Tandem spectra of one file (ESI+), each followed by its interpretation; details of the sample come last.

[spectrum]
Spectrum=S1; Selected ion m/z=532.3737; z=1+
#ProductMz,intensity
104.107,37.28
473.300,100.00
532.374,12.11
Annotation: Likely the lipid PC O-18:0 (C26H56NO6P, [M+Na]+). Estimated probability 0.74. RT = 25.8 min.
Peak assignments: 104.107 = C5H14NO+ | 473.300 = C23H47NaO6P+ loss of C3H9N | 532.374 = C26H56NNaO6P+ (precursor)

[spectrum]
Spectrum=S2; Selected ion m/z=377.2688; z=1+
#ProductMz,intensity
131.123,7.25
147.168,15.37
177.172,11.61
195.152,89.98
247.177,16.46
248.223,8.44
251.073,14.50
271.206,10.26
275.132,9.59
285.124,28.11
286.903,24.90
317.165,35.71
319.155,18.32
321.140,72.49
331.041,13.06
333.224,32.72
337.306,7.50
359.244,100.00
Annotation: Ion formula probably C23H37O4+. A better scan would help confirm this. RT = 26.9 min

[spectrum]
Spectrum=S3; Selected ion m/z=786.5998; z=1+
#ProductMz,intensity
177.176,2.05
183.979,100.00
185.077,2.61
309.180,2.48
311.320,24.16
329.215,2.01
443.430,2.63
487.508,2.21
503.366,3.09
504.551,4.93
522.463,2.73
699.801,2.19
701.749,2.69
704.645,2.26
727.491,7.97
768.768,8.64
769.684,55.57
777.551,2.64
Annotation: Ion formula probably C44H85NO8P+. A better scan would help confirm this. Estimated probability 0.79. RT = 25.8 min.
Peak assignments: 504.551 = C35H70N+

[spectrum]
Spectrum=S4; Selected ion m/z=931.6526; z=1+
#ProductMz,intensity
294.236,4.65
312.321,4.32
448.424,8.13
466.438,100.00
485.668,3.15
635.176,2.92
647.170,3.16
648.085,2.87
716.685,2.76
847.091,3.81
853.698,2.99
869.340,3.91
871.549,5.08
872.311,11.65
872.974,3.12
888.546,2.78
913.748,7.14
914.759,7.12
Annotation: Likely the lipid LPE O-18:1 (C23H48NO6P, [2M+H]+). This ion alone may not settle the call. Estimated probability 0.75. RT = 24.8 min

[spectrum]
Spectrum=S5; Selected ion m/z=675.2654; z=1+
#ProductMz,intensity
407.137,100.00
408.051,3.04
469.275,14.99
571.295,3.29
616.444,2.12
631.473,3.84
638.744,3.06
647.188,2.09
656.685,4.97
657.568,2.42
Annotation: Formula candidates: C29H48NaO14S+ 0.36. RT = 26.1 min

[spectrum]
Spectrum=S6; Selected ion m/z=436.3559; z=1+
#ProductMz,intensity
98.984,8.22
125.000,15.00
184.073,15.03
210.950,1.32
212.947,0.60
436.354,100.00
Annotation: Ion C23H51NO4P+, likely [M+H]+ of C23H50NO4P; structure open. Estimated probability 0.81. RT = 26.1 min.
Candidates, with the chance of each: 2-[hydroxy(octadecoxy)phosphoryl]oxyethyl-trimethylazanium, CCCCCCCCCCCCCCCCCCOP(=O)([O-])OCC[N+](C)(C)C as [M+H]+, p=48% | CCCCCCCCCCCCCCCCC(C)OP(=O)(O)OCC[N+](C)(C)C as [M+H]+, p=5% | something else, p=47%
Peak assignments: 98.984 = H4O4P+ | 125.000 = C2H6O4P+ | 184.073 = C5H15NO4P+ | 436.354 = C23H51NO4P+ (precursor)

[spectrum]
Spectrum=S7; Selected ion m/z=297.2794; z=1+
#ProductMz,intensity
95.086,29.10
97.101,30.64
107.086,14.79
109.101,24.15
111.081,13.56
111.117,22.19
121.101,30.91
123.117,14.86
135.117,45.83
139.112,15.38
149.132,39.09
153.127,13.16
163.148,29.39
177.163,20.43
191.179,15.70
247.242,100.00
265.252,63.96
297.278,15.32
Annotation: Ion C19H37O2+, likely [M+H]+ of C19H36O2; structure open. Estimated probability 0.97. RT = 24.8 min.
Peak assignments: 95.086 = C7H11+ | 97.101 = C7H13+ | 107.086 = C8H11+ | 109.101 = C8H13+ | 111.081 = C7H11O+ | 111.117 = C8H15+ | 121.101 = C9H13+ | 123.117 = C9H15+ | 135.117 = C10H15+ | 139.112 = C9H15O+ | 149.132 = C11H17+ | 153.127 = C10H17O+ | 163.148 = C12H19+ | 247.242 = C18H31+ loss of CH6O2 | 265.252 = C18H33O+ loss of CH4O | 297.278 = C19H37O2+ (precursor)

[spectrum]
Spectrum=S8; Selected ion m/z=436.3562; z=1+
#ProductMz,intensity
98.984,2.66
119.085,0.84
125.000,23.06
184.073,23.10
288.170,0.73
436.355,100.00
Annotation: Ion C23H51NO4P+, likely [M+H]+ of C23H50NO4P; structure open. Estimated probability 0.82. RT = 25.1 min.
Candidates, with the chance of each: 2-[hydroxy(octadecoxy)phosphoryl]oxyethyl-trimethylazanium, CCCCCCCCCCCCCCCCCCOP(=O)([O-])OCC[N+](C)(C)C as [M+H]+, p=48% | CCCCCCCCCCCCCCCCC(C)OP(=O)(O)OCC[N+](C)(C)C as [M+H]+, p=5% | something else, p=47%
Peak assignments: 98.984 = H4O4P+ | 125.000 = C2H6O4P+ | 184.073 = C5H15NO4P+ | 436.355 = C23H51NO4P+ (precursor)

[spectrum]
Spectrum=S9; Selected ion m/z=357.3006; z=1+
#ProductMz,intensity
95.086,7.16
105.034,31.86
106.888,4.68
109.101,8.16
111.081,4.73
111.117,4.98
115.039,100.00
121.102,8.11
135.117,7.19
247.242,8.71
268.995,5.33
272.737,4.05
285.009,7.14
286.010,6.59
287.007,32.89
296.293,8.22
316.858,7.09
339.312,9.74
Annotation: Ion C21H41O4+, likely [M+H]+ of C21H40O4; structure open. Estimated probability 0.90. RT = 25.6 min.
Peak assignments: 95.086 = C7H11+ | 105.034 = C7H5O+ | 109.101 = C8H13+ | 111.081 = C7H11O+ | 111.117 = C8H15+ | 115.039 = C5H7O3+ | 121.102 = C9H13+ | 135.117 = C10H15+ | 247.242 = C18H31+

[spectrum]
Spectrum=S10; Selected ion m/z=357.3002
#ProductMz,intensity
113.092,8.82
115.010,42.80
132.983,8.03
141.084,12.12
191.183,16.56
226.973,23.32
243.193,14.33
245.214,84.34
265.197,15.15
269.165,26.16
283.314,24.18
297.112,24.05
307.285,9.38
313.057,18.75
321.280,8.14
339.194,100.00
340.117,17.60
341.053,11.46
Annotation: The ion is C21H41O4+. A better scan would help confirm this. Much of the strong signal is not assigned to this ion. RT = 26.7 min

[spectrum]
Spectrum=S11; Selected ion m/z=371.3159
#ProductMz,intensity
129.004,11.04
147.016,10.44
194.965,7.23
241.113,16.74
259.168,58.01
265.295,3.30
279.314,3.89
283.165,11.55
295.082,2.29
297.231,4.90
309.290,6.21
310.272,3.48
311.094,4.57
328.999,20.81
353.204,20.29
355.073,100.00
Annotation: The ion is C22H43O4+. A better scan would help confirm this. Much of the strong signal is not assigned to this ion. RT = 26.2 min

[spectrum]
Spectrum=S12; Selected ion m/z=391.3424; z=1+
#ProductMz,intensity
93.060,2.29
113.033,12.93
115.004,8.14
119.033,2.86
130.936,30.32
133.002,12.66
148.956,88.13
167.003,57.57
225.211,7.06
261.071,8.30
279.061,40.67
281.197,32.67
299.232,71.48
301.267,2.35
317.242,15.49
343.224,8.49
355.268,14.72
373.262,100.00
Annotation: The ion is C22H47O5+. A better scan would help confirm this. Much of the strong signal is not assigned to this ion. RT = 24.7 min

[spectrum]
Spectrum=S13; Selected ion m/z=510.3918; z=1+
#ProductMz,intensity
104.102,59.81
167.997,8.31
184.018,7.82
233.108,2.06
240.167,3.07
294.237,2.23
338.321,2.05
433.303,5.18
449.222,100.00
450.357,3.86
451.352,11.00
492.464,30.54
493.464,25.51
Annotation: Ion formula probably C26H57NO6P+. Much of the strong signal is not assigned to this ion. RT = 25.2 min

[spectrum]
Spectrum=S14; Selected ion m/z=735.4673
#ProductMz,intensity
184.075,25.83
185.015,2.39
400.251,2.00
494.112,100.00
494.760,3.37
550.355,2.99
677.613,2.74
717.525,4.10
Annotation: Ion formula probably C39H68NaO11+. This ion alone may not settle the call. Much of the strong signal is not assigned to this ion. RT = 26.6 min

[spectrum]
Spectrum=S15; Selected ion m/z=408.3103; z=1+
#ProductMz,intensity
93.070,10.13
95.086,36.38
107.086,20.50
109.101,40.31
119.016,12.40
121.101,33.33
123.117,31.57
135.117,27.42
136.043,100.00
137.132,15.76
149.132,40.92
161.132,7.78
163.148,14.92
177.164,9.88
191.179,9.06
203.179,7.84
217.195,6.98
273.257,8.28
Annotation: Ion formula probably C24H42NO4+. A better scan would help confirm this. Estimated probability 0.72. RT = 25.9 min.
Peak assignments: 93.070 = C7H9+ | 95.086 = C7H11+ | 107.086 = C8H11+ | 109.101 = C8H13+ | 121.101 = C9H13+ | 123.117 = C9H15+ | 135.117 = C10H15+ | 137.132 = C10H17+ | 149.132 = C11H17+ | 161.132 = C12H17+ | 163.148 = C12H19+ | 177.164 = C13H21+ | 191.179 = C14H23+ | 203.179 = C15H23+ | 217.195 = C16H25+ | 273.257 = C20H33+

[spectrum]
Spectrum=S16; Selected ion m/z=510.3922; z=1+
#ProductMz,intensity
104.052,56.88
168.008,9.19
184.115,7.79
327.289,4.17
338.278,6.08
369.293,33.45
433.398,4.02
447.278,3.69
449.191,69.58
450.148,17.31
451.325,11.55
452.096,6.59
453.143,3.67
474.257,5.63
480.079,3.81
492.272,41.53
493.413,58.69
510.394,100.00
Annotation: The ion is C26H57NO6P+. A better scan would help confirm this. Much of the strong signal is not assigned to this ion. RT = 26.3 min

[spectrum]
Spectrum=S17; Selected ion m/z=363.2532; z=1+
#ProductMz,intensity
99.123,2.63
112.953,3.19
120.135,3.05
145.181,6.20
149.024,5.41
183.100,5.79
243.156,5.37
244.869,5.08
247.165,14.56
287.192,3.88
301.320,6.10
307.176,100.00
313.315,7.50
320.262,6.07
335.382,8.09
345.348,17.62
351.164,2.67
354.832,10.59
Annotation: Ion formula probably C22H35O4+. A better scan would help confirm this. RT = 25.4 min

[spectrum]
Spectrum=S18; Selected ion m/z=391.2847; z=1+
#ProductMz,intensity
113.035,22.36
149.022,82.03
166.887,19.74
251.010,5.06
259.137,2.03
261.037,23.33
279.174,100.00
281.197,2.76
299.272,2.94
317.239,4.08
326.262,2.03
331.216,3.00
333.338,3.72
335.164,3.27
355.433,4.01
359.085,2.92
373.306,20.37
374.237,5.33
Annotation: Ion formula probably C24H39O4+. Much of the strong signal is not assigned to this ion. RT = 25.7 min

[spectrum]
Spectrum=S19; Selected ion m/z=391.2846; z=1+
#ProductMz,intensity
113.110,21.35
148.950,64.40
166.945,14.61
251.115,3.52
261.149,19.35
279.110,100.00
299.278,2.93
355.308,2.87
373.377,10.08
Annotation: Ion formula probably C24H39O4+. A better scan would help confirm this. Much of the strong signal is not assigned to this ion. RT = 26.8 min

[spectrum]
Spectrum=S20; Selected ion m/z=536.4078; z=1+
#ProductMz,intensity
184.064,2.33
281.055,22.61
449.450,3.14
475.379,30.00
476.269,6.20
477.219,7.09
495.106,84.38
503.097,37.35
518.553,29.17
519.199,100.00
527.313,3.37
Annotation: The ion is C28H59NO6P+. A better scan would help confirm this. Much of the strong signal is not assigned to this ion. RT = 25.3 min

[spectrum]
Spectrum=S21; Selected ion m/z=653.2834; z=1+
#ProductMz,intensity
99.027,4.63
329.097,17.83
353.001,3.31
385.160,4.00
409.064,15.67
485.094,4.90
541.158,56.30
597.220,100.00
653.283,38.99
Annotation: Formula candidates: C36H42N2NaO8+ 0.23. Precursor loses C4H8 to 597.220. RT = 26.0 min

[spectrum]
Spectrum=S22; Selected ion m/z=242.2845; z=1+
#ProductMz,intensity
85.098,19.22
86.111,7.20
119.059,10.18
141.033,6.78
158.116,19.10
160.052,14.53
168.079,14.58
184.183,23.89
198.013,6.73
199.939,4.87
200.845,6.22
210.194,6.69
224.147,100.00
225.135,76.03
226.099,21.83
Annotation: The ion is C16H36N+. RT = 26.2 min

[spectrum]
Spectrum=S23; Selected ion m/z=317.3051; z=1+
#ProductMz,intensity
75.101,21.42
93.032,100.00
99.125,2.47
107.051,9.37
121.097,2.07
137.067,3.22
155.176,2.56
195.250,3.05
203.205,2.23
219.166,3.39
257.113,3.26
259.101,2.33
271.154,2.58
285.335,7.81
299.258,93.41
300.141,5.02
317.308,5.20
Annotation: The ion is C19H41O3+. A better scan would help confirm this. Much of the strong signal is not assigned to this ion. RT = 26.6 min

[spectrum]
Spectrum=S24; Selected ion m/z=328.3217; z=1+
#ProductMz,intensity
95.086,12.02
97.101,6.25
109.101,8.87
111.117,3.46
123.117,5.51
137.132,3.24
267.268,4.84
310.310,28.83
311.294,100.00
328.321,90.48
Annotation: [M+H]+ of C20H41NO2; probably NAE 18:0, CCCCCCCCCCCCCCCCCC(=O)NCCO or a near isomer. Estimated probability 0.70. RT = 26.0 min.
Candidates for C20H41NO2 [M+H]+, with the chance of each: NAE 18:0, CCCCCCCCCCCCCCCCCC(=O)NCCO, p=70% | something else, p=30%
Peak assignments: 95.086 = C7H11+ | 97.101 = C7H13+ | 109.101 = C8H13+ | 123.117 = C9H15+ | 267.268 = C18H35O+ loss of C2H7NO | 310.310 = C20H40NO+ loss of H2O | 311.294 = C20H39O2+ loss of NH3 | 328.321 = C20H42NO2+ (precursor)

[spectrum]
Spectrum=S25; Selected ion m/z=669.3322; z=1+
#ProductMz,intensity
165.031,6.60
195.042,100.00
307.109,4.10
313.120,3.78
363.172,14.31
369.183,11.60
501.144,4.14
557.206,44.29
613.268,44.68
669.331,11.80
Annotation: Formula candidates: C34H55O9P2+ 0.26; C41H46N2NaO5+ 0.19. Precursor loses C4H8 to 613.268. RT = 24.7 min

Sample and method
Organism or sample type: Homo sapiens
MS platform: LTQ Orbitrap Velos
Strain: Calu-3
Extract: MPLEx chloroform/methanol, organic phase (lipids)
Material: cultured lung cells, lipid extract
Treatment: mock infection
Time: 36 h
Method: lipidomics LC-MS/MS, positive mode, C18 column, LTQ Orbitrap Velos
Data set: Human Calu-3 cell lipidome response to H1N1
